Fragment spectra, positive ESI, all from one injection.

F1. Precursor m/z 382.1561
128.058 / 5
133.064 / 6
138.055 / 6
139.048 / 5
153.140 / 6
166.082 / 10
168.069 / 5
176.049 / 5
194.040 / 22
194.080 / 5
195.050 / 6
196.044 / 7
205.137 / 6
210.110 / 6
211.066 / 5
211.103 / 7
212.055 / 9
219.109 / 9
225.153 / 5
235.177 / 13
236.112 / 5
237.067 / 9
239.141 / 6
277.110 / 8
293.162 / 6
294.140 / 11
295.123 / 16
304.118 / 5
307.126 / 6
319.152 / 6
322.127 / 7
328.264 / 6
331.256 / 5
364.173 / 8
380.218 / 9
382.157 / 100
Neutral losses: C2H5NO2 to 307.126. By mass alone: 153.140 C9H17N2+. It comes off at 10.5 min.

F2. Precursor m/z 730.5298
96.992 / 6 = C4HO3+
97.101 / 6 = C7H13+
111.109 / 6
112.084 / 6
136.063 / 9
148.061 / 6 = C5H10NO4+
149.129 / 5
157.118 / 5
173.079 / 6 = C8H13O4+
179.181 / 7 = C13H23+
189.101 / 7
194.018 / 5
222.038 / 6
225.114 / 6 = C12H17O4+
229.194 / 8 = C17H25+
234.232 / 5
235.129 / 5
265.097 / 6 = C14H18O3P+
279.266 / 8 = C19H35O+
293.064 / 5
308.307 / 6
322.303 / 6
331.198 / 5
356.206 / 7
382.159 / 5
443.208 / 5
484.148 / 5
586.489 / 8
587.487 / 6
589.516 / 100 = C38H69O4+ (C2H8NO4P lost)
590.477 / 8 = C36H64NO5+ (C4H13O3P lost)
590.526 / 55 = C34H73NO4P+ (C6H4O4 lost)
591.536 / 18 = C38H71O4+ (C2H6NO4P lost)
611.351 / 5
728.399 / 5
728.462 / 6
C40H77NO8P+; most likely C40H76NO8P as [M+H]+. No structure assigned. This scan alone may not settle the call. Estimated probability 0.78. It comes off at 19.1 min.

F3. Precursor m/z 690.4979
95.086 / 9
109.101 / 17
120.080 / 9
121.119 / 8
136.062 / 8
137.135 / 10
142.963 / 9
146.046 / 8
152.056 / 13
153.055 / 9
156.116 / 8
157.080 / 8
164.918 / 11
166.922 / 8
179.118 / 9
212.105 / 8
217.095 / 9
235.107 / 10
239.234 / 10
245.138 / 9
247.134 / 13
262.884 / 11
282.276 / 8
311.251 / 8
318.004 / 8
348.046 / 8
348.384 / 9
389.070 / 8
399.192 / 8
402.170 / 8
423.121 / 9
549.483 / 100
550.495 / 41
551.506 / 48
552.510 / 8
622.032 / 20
Tentative formulas, best first: C40H68NO8+ 0.17. Neutral losses: C2H8NO4P to 549.483. It comes off at 18.7 min.

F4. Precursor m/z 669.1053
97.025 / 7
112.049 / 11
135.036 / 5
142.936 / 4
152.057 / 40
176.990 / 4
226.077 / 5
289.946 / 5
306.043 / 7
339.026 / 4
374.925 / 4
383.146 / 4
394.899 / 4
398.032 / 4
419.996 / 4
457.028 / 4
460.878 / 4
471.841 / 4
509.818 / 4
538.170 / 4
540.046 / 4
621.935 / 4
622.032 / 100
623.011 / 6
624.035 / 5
Best ion formula, uncertain: C19H27N8O15P2+. Much of the strong signal is not assigned to this ion. It comes off at 17.3 min.

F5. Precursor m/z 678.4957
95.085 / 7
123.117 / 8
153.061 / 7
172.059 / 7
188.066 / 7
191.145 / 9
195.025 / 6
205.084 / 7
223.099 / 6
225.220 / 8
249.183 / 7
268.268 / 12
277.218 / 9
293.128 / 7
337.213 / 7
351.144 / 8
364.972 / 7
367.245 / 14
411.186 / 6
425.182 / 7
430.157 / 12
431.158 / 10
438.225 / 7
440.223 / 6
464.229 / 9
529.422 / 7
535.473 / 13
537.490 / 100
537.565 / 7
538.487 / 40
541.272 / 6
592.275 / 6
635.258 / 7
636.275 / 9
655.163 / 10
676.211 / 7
Tentative formulas, best first: C39H68NO8+ 0.13. It comes off at 11.0 min.

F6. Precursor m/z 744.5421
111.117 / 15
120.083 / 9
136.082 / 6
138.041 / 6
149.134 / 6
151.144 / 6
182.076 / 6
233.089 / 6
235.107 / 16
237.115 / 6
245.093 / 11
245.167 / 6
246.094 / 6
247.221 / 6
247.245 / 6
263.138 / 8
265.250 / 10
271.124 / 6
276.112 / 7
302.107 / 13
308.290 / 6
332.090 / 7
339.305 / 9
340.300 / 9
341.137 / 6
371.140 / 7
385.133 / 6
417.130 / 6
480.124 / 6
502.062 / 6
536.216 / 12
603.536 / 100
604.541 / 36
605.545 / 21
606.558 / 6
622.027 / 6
Tentative formulas, best first: C44H74NO8+ 0.29. By mass alone: 149.134 C11H17+, 111.117 C8H15+. It comes off at 18.7 min.

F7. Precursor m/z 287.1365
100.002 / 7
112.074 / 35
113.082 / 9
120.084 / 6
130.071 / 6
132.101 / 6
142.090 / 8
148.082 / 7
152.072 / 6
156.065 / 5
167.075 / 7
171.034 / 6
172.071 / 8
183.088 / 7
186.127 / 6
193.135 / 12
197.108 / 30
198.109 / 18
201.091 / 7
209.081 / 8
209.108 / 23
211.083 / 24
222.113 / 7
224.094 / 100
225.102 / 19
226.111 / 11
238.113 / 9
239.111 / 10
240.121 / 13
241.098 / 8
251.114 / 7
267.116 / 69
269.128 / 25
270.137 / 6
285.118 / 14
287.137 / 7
Tentative formulas, best first: C16H19N2O3+ 0.21. Neutral losses: H2O to 269.128. By mass alone: 100.002 C3H2NO3+. It comes off at 10.9 min.

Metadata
Species named by the depositors: Colostethus panamansis
Instrument: maXis
Extract: ethyl acetate
Setting: ventral skin
Medium: R2A broth
Project: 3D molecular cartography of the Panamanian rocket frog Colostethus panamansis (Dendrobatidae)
